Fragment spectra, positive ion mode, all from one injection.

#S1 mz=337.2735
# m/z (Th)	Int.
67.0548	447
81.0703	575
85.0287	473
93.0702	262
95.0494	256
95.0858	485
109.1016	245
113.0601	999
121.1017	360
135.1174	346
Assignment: Tentative composition C21H37O3+. Another ion of the same compound would help confirm this. (p = 0.79). Observed at 5.9 min.
Fragment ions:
135.1174: C10H15+
121.1017: C9H13+
113.0601: C6H9O2+
109.1016: C8H13+
95.0858: C7H11+
95.0494: C6H7O+
93.0702: C7H9+
85.0287: C4H5O2+
81.0703: C6H9+
67.0548: C5H7+

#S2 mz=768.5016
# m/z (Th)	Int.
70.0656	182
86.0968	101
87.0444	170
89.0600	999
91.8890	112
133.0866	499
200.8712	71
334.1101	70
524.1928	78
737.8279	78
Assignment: Small ions: 133.0866 C6H13O3+, 89.0600 C4H9O2+, 87.0444 C4H7O2+, 86.0968 C5H12N+, 70.0656 C4H8N+. Observed at 3.0 min.

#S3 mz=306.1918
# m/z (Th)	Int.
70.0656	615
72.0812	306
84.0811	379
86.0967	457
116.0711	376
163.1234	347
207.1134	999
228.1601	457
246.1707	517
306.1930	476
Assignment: Tentative composition C14H28NO6+. The call may need more than this one scan. (p = 0.57). Observed at 2.3 min.
Fragment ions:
306.1930: C14H28NO6+ precursor
246.1707: C12H24NO4+ (loss of C2H4O2)
228.1601: C12H22NO3+ (loss of C2H6O3)
116.0711: C5H10NO2+ (loss of C9H18O4)
86.0967: C5H12N+
84.0811: C5H10N+
72.0812: C4H10N+
70.0656: C4H8N+

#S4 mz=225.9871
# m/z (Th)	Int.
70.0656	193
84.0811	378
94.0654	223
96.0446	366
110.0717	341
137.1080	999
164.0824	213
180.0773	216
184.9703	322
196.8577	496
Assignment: Unassigned. Observed at 0.2 min.

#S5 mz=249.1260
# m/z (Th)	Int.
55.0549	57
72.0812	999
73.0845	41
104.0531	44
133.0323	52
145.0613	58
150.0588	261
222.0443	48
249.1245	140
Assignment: Small ions: 145.0613 C5H9N2O3+, 72.0812 C4H10N+, 55.0549 C4H7+. Observed at 0.6 min.

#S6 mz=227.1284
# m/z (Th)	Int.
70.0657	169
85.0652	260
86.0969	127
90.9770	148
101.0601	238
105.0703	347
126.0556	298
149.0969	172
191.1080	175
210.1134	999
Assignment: Precursor loses 2 H2O to 191.1080. Small ions: 149.0969 C10H13O+, 105.0703 C8H9+, 101.0601 C5H9O2+, 86.0969 C5H12N+, 85.0652 C5H9O+, 70.0657 C4H8N+. Observed at 1.8 min.

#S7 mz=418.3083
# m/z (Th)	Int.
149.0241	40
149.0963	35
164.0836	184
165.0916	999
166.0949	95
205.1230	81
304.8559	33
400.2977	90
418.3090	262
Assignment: Small ions: 165.0916 C10H13O2+. Formula candidates: C22H45NO4P+, score 0.30; C24H40N3O3+, score 0.21. Observed at 6.5 min.

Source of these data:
Species: Homo sapiens
MS platform: Q Exactive
Sample: material form: aqueous; extract: methanol-water (1:1); material: feces; method: Q Exactive, C18 reverse phase, positive mode; treatment: vegan diet
Dataset: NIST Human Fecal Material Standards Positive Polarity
